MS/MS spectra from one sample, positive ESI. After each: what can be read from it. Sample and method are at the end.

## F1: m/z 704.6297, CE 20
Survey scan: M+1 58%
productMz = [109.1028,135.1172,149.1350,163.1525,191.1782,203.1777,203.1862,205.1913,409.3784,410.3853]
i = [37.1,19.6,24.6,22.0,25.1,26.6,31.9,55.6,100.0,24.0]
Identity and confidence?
Ion formula C48H82NO2+; adduct and structure open. This scan alone may not settle the call. Much of the strong signal is not assigned to this ion. RT = 8.7 min

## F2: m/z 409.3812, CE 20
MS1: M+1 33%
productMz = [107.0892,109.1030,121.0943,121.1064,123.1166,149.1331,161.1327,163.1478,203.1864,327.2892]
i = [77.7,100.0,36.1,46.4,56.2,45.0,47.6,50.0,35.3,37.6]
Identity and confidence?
Ion formula C30H49+; adduct and structure open. May be an in-source fragment. Much of the strong signal is not assigned to this ion. RT = 8.7 min

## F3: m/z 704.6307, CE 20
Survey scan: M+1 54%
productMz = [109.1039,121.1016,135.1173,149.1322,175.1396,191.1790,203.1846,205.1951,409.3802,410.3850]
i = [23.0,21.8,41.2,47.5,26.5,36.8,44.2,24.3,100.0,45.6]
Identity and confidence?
C48H82NO2+; most likely C48H78O2 as [M+NH4]+. No structure assigned. RT = 8.8 min.
Annotated peaks: 135.1173: C10H15+; 149.1322: C11H17+; 191.1790: C14H23+; 205.1951: C15H25+; 409.3802: C30H49+

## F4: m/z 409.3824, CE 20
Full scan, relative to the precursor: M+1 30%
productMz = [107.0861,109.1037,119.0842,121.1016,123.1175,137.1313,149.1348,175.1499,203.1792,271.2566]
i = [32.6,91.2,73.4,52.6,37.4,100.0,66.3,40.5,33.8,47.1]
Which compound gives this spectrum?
Ion formula C30H49+; adduct and structure open. May be an in-source fragment. Much of the strong signal is not assigned to this ion. RT = 8.8 min

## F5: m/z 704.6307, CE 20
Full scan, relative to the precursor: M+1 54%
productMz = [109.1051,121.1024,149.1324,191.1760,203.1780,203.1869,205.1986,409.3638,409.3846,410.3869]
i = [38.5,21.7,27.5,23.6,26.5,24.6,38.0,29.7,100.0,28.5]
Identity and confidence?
Ion formula probably C48H82NO2+. Much of the strong signal is not assigned to this ion. RT = 8.8 min

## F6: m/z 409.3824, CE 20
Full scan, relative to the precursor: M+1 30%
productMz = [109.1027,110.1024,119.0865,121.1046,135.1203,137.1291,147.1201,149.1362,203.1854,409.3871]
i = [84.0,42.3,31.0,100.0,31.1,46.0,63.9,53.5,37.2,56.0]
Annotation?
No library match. No formula scored well. Low-mass fragments fit 119.0865 C9H11+. RT = 8.8 min

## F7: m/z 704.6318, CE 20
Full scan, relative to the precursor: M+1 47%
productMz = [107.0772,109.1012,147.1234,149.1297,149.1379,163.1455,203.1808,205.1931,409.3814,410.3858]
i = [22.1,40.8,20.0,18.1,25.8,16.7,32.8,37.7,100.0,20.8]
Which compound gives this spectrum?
C48H82NO2+; most likely C48H78O2 as [M+NH4]+. No structure assigned. RT = 8.8 min

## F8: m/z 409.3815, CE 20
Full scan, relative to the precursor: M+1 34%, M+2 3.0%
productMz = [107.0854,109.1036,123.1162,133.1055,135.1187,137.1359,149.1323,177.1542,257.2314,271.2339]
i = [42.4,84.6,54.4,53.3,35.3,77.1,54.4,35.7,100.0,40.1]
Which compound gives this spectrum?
Ion formula probably C30H49+. May be an in-source fragment. Much of the strong signal is not assigned to this ion. RT = 8.8 min

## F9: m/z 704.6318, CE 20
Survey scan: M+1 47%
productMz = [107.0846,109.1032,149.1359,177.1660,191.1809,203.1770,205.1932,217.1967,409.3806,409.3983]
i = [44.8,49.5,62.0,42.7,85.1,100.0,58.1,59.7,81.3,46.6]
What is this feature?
Ion formula probably C48H82NO2+. RT = 8.8 min

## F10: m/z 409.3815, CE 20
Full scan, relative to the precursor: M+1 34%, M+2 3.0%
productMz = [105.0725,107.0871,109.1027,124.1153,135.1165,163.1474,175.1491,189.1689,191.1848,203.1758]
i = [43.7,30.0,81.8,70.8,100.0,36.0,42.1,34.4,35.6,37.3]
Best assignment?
Ion formula C30H49+; adduct and structure open. May be an in-source fragment. Much of the strong signal is not assigned to this ion. RT = 8.8 min

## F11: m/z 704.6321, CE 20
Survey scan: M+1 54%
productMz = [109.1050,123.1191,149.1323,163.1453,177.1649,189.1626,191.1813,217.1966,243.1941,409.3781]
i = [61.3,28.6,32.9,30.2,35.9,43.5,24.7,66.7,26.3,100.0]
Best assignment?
Ion formula probably C48H82NO2+. Much of the strong signal is not assigned to this ion. RT = 8.8 min

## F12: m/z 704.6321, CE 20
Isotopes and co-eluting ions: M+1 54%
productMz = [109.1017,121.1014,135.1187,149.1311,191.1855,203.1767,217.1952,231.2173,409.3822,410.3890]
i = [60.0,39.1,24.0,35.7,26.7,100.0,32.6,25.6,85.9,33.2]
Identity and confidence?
Ion formula C48H82NO2+; adduct and structure open. This scan alone may not settle the call. RT = 8.8 min.
Annotated peaks: 109.1017: C8H13+; 149.1311: C11H17+; 217.1952: C16H25+; 409.3822: C30H49+

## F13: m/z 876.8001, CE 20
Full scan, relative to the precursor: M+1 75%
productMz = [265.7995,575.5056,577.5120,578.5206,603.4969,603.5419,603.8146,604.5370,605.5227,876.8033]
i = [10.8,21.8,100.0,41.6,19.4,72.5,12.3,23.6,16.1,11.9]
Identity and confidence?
Ion formula C55H106NO6+; adduct and structure open. This scan alone may not settle the call. RT = 8.9 min

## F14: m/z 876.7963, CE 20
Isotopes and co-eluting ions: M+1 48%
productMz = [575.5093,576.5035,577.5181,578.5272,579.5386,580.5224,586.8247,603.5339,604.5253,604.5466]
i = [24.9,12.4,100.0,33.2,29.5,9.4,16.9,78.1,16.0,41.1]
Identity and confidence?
Ion formula C55H106NO6+; adduct and structure open. Class: Glycerolipids. This scan alone may not settle the call. RT = 8.9 min.
Annotated peaks: 576.5035: C36H66NO4+; 577.5181: C37H69O4+; 579.5386: C37H71O4+; 603.5339: C39H71O4+; 604.5253: C38H70NO4+; 604.5466: C35H74NO6+

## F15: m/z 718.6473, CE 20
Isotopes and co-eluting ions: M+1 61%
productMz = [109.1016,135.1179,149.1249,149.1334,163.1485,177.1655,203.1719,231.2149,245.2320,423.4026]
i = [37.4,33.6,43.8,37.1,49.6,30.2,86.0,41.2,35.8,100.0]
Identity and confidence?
Ion formula C49H84NO2+; adduct and structure open. RT = 8.9 min

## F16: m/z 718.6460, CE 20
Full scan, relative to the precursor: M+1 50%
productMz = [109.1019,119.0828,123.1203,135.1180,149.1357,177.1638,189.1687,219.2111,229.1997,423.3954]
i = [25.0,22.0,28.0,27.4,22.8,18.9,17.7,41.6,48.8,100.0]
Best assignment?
Probably CE 22:4, C49H80O2, as [M+NH4]+. RT = 9.0 min.
Annotated peaks: 109.1019: C8H13+; 135.1180: C10H15+; 177.1638: C13H21+; 219.2111: C16H27+; 423.3954: C31H51+

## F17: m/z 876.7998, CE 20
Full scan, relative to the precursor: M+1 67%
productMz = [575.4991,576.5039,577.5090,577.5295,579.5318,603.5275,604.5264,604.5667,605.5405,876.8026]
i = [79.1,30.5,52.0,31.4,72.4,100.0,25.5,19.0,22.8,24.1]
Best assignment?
Ion formula C55H106NO6+; adduct and structure open. Class: Glycerolipids. RT = 9.0 min.
Annotated peaks: 575.4991: C37H67O4+; 579.5318: C37H71O4+; 604.5264: C38H70NO4+; 604.5667: C39H74NO3+; 876.8026: precursor

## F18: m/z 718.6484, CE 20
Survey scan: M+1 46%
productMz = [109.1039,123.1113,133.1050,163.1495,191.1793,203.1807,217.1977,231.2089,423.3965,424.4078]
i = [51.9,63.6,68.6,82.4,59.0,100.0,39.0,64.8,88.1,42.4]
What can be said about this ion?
C49H84NO2+; most likely C49H80O2 as [M+NH4]+. No structure assigned. Much of the strong signal is not assigned to this ion. RT = 9.0 min

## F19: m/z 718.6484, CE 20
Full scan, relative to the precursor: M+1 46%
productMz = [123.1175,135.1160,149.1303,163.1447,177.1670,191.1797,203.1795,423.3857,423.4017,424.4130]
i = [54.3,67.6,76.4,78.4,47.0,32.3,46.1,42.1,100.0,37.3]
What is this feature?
Ion formula probably C49H84NO2+. Class: Steroids and steroid derivatives. RT = 9.0 min.
Annotated peaks: 123.1175: C9H15+; 135.1160: C10H15+; 191.1797: C14H23+; 203.1795: C15H23+; 423.4017: C31H51+; 424.4130: C27H54NO2+

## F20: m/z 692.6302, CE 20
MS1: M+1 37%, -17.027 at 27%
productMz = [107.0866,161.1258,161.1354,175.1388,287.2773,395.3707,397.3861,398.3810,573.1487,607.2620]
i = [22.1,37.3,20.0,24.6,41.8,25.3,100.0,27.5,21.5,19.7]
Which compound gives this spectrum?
Ion formula probably C47H82NO2+. Much of the strong signal is not assigned to this ion. RT = 9.0 min

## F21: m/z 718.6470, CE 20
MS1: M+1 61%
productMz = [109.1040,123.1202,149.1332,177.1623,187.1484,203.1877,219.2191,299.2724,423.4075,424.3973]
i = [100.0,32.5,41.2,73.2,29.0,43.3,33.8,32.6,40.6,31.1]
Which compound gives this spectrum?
Ion formula probably C49H84NO2+. Much of the strong signal is not assigned to this ion. RT = 9.0 min

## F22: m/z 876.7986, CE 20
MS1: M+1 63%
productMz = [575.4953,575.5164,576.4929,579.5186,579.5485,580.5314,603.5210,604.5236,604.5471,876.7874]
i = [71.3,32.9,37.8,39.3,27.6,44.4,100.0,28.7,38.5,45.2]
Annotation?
Ion formula probably C55H106NO6+. Class: Glycerolipids. RT = 9.0 min.
Annotated peaks: 580.5314: C36H70NO4+; 604.5471: C35H74NO6+

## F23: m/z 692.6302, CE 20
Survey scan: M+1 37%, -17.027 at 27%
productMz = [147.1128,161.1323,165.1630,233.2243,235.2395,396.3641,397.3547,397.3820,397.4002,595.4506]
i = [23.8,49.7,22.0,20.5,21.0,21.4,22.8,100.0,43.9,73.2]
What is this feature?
Ion formula probably C47H82NO2+. RT = 9.0 min

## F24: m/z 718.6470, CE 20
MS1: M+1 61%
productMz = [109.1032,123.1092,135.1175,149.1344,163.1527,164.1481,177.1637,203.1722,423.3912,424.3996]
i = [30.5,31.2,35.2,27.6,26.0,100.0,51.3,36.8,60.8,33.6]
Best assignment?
Ion formula probably C49H84NO2+. Much of the strong signal is not assigned to this ion. RT = 9.0 min

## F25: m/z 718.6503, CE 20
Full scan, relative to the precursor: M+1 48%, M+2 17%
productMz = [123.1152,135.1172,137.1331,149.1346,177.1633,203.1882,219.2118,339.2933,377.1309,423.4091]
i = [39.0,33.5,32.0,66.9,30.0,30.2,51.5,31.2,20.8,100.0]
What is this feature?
Ion formula probably C49H84NO2+. This scan alone may not settle the call. RT = 9.0 min

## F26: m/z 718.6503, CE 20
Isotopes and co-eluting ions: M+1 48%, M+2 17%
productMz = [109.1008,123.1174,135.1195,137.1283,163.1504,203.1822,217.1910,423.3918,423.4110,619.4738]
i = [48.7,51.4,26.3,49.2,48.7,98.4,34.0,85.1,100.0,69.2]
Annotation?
Ion formula C49H84NO2+; adduct and structure open. This scan alone may not settle the call. Much of the strong signal is not assigned to this ion. RT = 9.0 min

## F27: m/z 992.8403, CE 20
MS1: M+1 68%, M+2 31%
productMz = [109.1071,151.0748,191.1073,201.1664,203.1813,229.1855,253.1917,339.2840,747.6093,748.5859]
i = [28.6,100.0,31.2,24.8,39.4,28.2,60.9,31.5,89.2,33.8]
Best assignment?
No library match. No formula scored well. RT = 9.2 min

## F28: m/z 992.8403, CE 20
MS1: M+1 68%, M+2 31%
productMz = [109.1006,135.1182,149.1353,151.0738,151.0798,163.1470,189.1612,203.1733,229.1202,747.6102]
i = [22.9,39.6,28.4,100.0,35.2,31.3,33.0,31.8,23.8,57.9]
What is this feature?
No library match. No formula scored well. Low-mass fragments fit 135.1182 C10H15+. RT = 9.2 min

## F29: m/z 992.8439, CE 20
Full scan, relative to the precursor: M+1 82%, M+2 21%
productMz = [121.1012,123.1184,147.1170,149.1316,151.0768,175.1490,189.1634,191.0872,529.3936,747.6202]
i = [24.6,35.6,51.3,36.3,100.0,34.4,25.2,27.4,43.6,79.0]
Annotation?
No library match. No formula scored well. Low-mass fragments fit 147.1170 C11H15+. RT = 9.2 min

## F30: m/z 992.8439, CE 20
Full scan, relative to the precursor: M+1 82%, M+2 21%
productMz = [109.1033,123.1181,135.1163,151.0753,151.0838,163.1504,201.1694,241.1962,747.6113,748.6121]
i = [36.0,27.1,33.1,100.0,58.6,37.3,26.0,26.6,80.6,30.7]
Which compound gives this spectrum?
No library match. No formula scored well. Low-mass fragments fit 123.1181 C9H15+. RT = 9.2 min

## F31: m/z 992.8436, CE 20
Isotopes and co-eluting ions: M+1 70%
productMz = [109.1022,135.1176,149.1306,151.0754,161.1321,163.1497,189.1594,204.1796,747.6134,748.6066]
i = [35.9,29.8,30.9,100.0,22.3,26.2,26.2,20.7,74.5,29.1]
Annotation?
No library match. No formula scored well. Low-mass fragments fit 135.1176 C10H15+, 109.1022 C8H13+. RT = 9.3 min

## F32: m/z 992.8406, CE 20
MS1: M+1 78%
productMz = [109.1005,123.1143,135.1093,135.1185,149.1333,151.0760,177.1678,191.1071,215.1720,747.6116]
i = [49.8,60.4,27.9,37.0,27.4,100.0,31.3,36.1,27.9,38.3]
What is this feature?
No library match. No formula scored well. Low-mass fragments fit 149.1333 C11H17+. RT = 9.3 min

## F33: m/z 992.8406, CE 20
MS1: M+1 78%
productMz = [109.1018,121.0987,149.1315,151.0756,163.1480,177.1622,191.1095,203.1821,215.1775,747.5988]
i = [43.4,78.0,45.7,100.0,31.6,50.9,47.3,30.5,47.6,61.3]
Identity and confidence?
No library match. No formula scored well. Low-mass fragments fit 163.1480 C12H19+, 109.1018 C8H13+. RT = 9.3 min

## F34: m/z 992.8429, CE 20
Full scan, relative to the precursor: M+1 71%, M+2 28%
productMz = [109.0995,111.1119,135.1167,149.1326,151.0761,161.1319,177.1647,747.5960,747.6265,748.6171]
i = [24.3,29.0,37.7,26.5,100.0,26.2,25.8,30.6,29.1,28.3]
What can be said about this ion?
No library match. No formula scored well. Low-mass fragments fit 149.1326 C11H17+, 135.1167 C10H15+. RT = 9.3 min

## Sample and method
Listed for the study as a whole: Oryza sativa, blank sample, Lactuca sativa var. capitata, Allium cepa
Mass spectrometer: Waters Xevo G2 Q-Tof
Sample metadata: tissue: leaf, stem; cultivar: Lennon; growth med: soil (promix and vermiculite); organism: Cucumis melo var. cantalupo
Project: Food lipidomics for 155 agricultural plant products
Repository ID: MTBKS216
